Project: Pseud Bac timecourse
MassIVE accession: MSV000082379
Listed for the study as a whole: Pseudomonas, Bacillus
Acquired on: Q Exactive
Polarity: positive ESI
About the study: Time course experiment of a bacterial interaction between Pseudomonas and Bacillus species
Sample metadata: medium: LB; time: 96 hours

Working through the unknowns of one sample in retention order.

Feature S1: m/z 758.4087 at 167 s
120.081  60 (C8H10N+); 141.102  25; 143.118  33; 169.097  33; 171.113  53 (C8H15N2O2+); 183.113  50 (C9H15N2O2+); 199.108  363 (C9H15N2O3+); 217.134  366 (C13H17N2O+); 227.103  551 (C10H15N2O4+); 229.118  182 (C10H17N2O4+); 245.130  134; 247.129  52 (C10H19N2O5+); 268.165  77 (C13H22N3O3+); 273.159  27; 326.171  46 (C15H24N3O5+); 344.182  999; 387.239  45; 415.235  39; 471.224  27; 491.250  37; 588.303  295 (C29H42N5O8+); 758.413  20 (precursor)
-> Likely formula C37H55N7O10 ([M+H]+, ion C37H56N7O10+). Class: Carboxylic acids and derivatives.
Possible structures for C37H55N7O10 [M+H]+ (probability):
  CC(NC(=O)C(N)C(C)C)C(=O)N1CCCC1C(=O)NC(Cc1ccccc1)C(=O)N1CCCC1C(=O)NC(CCC(=O)O)C(=O)NC(C(=O)O)C(C)C (in silico): 0.22
  something else: 0.78

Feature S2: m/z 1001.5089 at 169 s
115.087  67 (C5H11N2O+); 120.081  268 (C8H10N+); 127.087  115 (C6H11N2O+); 136.076  319 (C8H10NO+); 155.082  882 (C7H11N2O2+); 183.149  999 (C10H19N2O+); 204.138  67 (C13H18NO+); 213.087  90 (C9H13N2O4+); 217.133  218 (C13H17N2O+); 230.114  621 (C9H16N3O4+); 233.128  277 (C13H17N2O2+); 240.170  168 (C12H22N3O2+); 245.128  109 (C14H17N2O2+); 252.134  360 (C12H18N3O3+); 261.123  194 (C14H17N2O3+); 301.190  74; 337.223  616; 365.219  236; 390.182  77; 594.326  222; 772.401  71; 1001.510  312 (precursor)
-> Tentatively CCC(C)C(NC(=O)C1CCCN1C(=O)CNC(=O)C1CCCN1C(=O)C(Cc1ccccc1)NC(=O)C1CCCN1C(=O)C(N)Cc1ccc(O)cc1)C(=O)N1CCCC1C(=O)NC(CC(N)=O)C(=O)O or a related isomer (C50H68N10O12, [M+H]+).
Possible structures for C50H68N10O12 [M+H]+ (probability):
  CCC(C)C(NC(=O)C1CCCN1C(=O)CNC(=O)C1CCCN1C(=O)C(Cc1ccccc1)NC(=O)C1CCCN1C(=O)C(N)Cc1ccc(O)cc1)C(=O)N1CCCC1C(=O)NC(CC(N)=O)C(=O)O: 0.39
  something else: 0.61

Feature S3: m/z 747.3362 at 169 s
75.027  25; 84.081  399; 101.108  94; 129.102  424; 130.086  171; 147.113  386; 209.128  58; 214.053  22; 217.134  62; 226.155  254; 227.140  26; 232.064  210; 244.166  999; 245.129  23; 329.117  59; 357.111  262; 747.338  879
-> Low-mass fragments fit 147.113 C6H15N2O2+, 130.086 C6H12NO2+, 129.102 C6H13N2O+, 101.108 C5H13N2+, 84.081 C5H10N+. No confident formula. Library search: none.

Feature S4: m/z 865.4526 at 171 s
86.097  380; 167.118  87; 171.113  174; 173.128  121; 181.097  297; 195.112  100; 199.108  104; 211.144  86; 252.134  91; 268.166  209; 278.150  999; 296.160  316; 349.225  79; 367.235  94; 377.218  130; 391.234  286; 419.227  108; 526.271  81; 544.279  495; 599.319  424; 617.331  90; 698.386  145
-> Low-mass fragments fit 173.128 C8H17N2O2+, 171.113 C8H15N2O2+, 167.118 C9H15N2O+, 86.097 C5H12N+. No confident formula. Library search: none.

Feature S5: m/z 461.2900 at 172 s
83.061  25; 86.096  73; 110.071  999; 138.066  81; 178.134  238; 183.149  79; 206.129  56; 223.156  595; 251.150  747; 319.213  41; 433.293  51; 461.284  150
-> Low-mass fragments fit 138.066 C6H8N3O+, 110.071 C5H8N3+, 86.096 C5H12N+. No confident formula. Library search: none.

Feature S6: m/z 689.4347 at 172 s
86.096  36; 110.071  430 (C5H8N3+); 138.066  48 (C6H8N3O+); 166.061  21; 178.134  142 (C10H16N3+); 183.149  121 (C10H19N2O+); 206.129  39; 211.144  75 (C11H19N2O2+); 223.155  372 (C11H19N4O+); 229.155  999 (C11H21N2O3+); 251.150  410 (C12H19N4O2+); 439.291  161; 461.287  98 (C23H37N6O4+); 689.435  193 (precursor)
-> Tentatively CC(C)CC(NC(=O)C1CCCN1C(=O)C(CC(C)C)NC(=O)C1CCCN1C(=O)C(CC(C)C)NC(=O)C(N)Cc1cnc[nH]1)C(=O)O or a related isomer (C34H56N8O7, [M+H]+).
Possible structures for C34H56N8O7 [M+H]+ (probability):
  CC(C)CC(NC(=O)C1CCCN1C(=O)C(CC(C)C)NC(=O)C1CCCN1C(=O)C(CC(C)C)NC(=O)C(N)Cc1cnc[nH]1)C(=O)O: 0.31
  CC(C)CC(N)C(=O)NC(Cc1cnc[nH]1)C(=O)NC(CC(C)C)C(=O)N1CCCC1C(=O)NC(CC(C)C)C(=O)N1CCCC1C(=O)O: 0.04
  something else: 0.65

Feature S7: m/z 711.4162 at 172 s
110.071  8; 132.053  16 (C5H7N3Na+); 138.053  9; 245.138  8; 251.137  16; 291.143  15; 348.190  32; 369.201  8; 388.195  43; 455.274  133; 461.272  28; 483.272  9; 501.279  99; 597.351  9; 598.332  277; 711.416  999 (precursor)
-> Likely formula C34H56N8O7 ([M+Na]+, ion C34H56N8NaO7+).
Possible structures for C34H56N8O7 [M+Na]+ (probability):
  CC(C)CC(NC(=O)C1CCCN1C(=O)C(CC(C)C)NC(=O)C1CCCN1C(=O)C(CC(C)C)NC(=O)C(N)Cc1cnc[nH]1)C(=O)O: 0.27
  something else: 0.73

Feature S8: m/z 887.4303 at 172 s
321.815  39; 369.308  36 (C17H37N8O+); 556.273  69; 611.315  128; 657.319  105; 756.385  52 (C35H58N5O11S+); 826.379  44 (C40H56N7O10S+ (loss of C2H7NO)); 887.431  999 (precursor)
-> Ion formula probably C42H63N8O11S+. Another ion of the same compound would help confirm this.

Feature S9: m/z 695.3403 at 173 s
84.045  44 (C4H6NO+); 89.060  51; 102.055  155 (C4H8NO2+); 120.081  687 (C8H10N+); 183.113  98 (C9H15N2O2+); 199.108  301 (C9H15N2O3+); 201.123  97 (C9H17N2O3+); 217.134  432 (C13H17N2O+); 223.107  163 (C11H15N2O3+); 227.103  999 (C10H15N2O4+); 229.155  133 (C11H21N2O3+); 245.128  490 (C14H17N2O2+); 298.176  102 (C14H24N3O4+); 326.171  358 (C15H24N3O5+); 356.160  102 (C19H22N3O4+); 374.171  514 (C19H24N3O5+); 445.246  255; 473.239  345 (C24H33N4O6+); 548.271  57 (C26H38N5O8+); 592.315  49; 620.307  47 (C33H42N5O7+ (loss of C2H5NO2)); 695.341  554 (precursor)
-> Likely formula C35H46N6O9 ([M+H]+, ion C35H47N6O9+). Class: Polypeptides. This scan alone may not settle the call.
Possible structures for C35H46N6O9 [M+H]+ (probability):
  CC(C)C(NC(=O)C(CCC(=O)O)NC(=O)C1CCCN1C(=O)C(N)Cc1ccccc1)C(=O)NC(Cc1ccccc1)C(=O)NCC(=O)O (in silico): 0.17
  something else: 0.83

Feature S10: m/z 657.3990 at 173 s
98.060  46 (C5H8NO+); 120.081  21; 126.055  66 (C6H8NO2+); 166.087  21; 169.134  47 (C9H17N2O+); 171.149  110 (C9H19N2O+); 195.113  40; 197.128  65 (C10H17N2O2+); 199.144  133 (C10H19N2O2+); 263.139  662 (C14H19N2O3+); 360.192  999 (C19H26N3O4+); 459.260  43 (C24H35N4O5+)
-> Likely CC(C)C(N)C(=O)NC(C(=O)NC(C(=O)N1CCCC1C(=O)N1CCCC1C(=O)NC(Cc1ccccc1)C(=O)O)C(C)C)C(C)C or a close isomer (C34H52N6O7, [M+H]+). Class: Polypeptides.
Possible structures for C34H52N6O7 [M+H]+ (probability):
  CC(C)C(N)C(=O)NC(C(=O)NC(C(=O)N1CCCC1C(=O)N1CCCC1C(=O)NC(Cc1ccccc1)C(=O)O)C(C)C)C(C)C: 0.72
  something else: 0.28

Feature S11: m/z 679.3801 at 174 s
101.132  8; 235.106  40 (C10H16N2NaO3+); 239.137  13 (C10H20N2NaO3+); 292.198  19 (C11H26N5O4+); 338.205  50; 382.174  14 (C19H25N3NaO4+); 433.237  11; 435.259  129; 532.310  320 (C25H43N5NaO6+); 541.746  10; 679.380  999 (precursor)
-> Likely CC(C)C(N)C(=O)NC(C(=O)NC(C(=O)N1CCCC1C(=O)N1CCCC1C(=O)NC(Cc1ccccc1)C(=O)O)C(C)C)C(C)C or a close isomer (C34H52N6O7, [M+Na]+). Class: Polypeptides.
Possible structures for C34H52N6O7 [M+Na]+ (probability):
  CC(C)C(N)C(=O)NC(C(=O)NC(C(=O)N1CCCC1C(=O)N1CCCC1C(=O)NC(Cc1ccccc1)C(=O)O)C(C)C)C(C)C: 0.76
  something else: 0.24

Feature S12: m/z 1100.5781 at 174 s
120.081  99 (C8H10N+); 127.086  96 (C6H11N2O+); 136.076  254 (C8H10NO+); 155.082  909 (C7H11N2O2+); 169.133  58 (C9H17N2O+); 183.077  58 (C8H11N2O3+); 183.149  999 (C10H19N2O+); 211.144  66 (C11H19N2O2+); 213.087  86 (C9H13N2O4+); 217.134  527 (C13H17N2O+); 230.114  660 (C9H16N3O4+); 235.144  207 (C13H19N2O2+); 240.171  160 (C12H22N3O2+); 245.129  247 (C14H17N2O2+); 252.134  382 (C12H18N3O3+); 263.139  178 (C14H19N2O3+); 337.223  911; 360.193  58; 365.218  417; 577.295  53; 594.325  361; 838.444  64
-> Tentatively CCC(C)C(NC(=O)C1CCCN1C(=O)CNC(=O)C1CCCN1C(=O)C(Cc1ccccc1)NC(=O)C1CCCN1C(=O)C(Cc1ccc(O)cc1)NC(=O)C(N)C(C)C)C(=O)N1CCCC1C(=O)NC(CC(N)=O)C(=O)O or a related isomer (C55H77N11O13, [M+H]+). Class: Carboxylic acids and derivatives.
Possible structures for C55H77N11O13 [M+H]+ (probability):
  CCC(C)C(NC(=O)C1CCCN1C(=O)CNC(=O)C1CCCN1C(=O)C(Cc1ccccc1)NC(=O)C1CCCN1C(=O)C(Cc1ccc(O)cc1)NC(=O)C(N)C(C)C)C(=O)N1CCCC1C(=O)NC(CC(N)=O)C(=O)O: 0.20
  something else: 0.80

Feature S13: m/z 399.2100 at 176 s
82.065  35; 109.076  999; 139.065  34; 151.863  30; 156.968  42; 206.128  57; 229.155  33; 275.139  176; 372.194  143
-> Low-mass fragments fit 109.076 C6H9N2+. Candidate ion formulas, none certain: C17H32N2NaO7+ (score 0.33, explains 68%). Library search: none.

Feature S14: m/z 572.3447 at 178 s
86.097  21; 98.060  212 (C5H8NO+); 120.081  353 (C8H10N+); 126.055  199 (C6H8NO2+); 167.117  28; 169.134  741 (C9H17N2O+); 195.113  79 (C10H15N2O2+); 197.128  612 (C10H17N2O2+); 217.134  488 (C13H17N2O+); 245.128  336 (C14H17N2O2+); 263.139  65 (C14H19N2O3+); 279.170  203 (C15H23N2O3+); 294.180  53 (C15H24N3O3+); 342.182  63; 360.192  84 (C19H26N3O4+); 376.223  385 (C20H30N3O4+); 413.255  42 (C23H33N4O3+); 441.249  64 (C24H33N4O4+); 473.276  999 (C25H37N4O5+ (loss of C5H9NO)); 554.337  20; 572.345  238 (precursor)
-> Tentatively CC(C)CC(NC(=O)C(Cc1ccccc1)NC(=O)C1CCCN1C(=O)C1CCCN1C(=O)C(N)C(C)C)C(=O)O or a related isomer (C30H45N5O6, [M+H]+). Class: Polypeptides.
Possible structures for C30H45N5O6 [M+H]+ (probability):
  CC(C)CC(NC(=O)C(Cc1ccccc1)NC(=O)C1CCCN1C(=O)C1CCCN1C(=O)C(N)C(C)C)C(=O)O: 0.57
  CCC(C)C(NC(=O)C(Cc1ccccc1)NC(=O)C1CCCN1C(=O)C1CCCN1C(=O)C(N)C(C)C)C(=O)O (in silico): 0.05
  something else: 0.38

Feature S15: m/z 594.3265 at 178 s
138.052  32 (C5H9NNaO2+); 237.121  80 (C10H18N2NaO3+); 334.174  274 (C15H25N3NaO4+); 382.174  28 (C19H25N3NaO4+); 435.237  61 (C23H32N4NaO3+); 481.242  570 (C24H34N4NaO5+); 594.326  999 (precursor)
-> Tentatively CC(C)CC(NC(=O)C(Cc1ccccc1)NC(=O)C1CCCN1C(=O)C1CCCN1C(=O)C(N)C(C)C)C(=O)O or a related isomer (C30H45N5O6, [M+Na]+). Class: Polypeptides.
Possible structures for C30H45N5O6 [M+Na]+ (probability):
  CC(C)CC(NC(=O)C(Cc1ccccc1)NC(=O)C1CCCN1C(=O)C1CCCN1C(=O)C(N)C(C)C)C(=O)O: 0.37
  CCC(C)C(NC(=O)C(Cc1ccccc1)NC(=O)C1CCCN1C(=O)C1CCCN1C(=O)C(N)C(C)C)C(=O)O (in silico): 0.07
  something else: 0.56
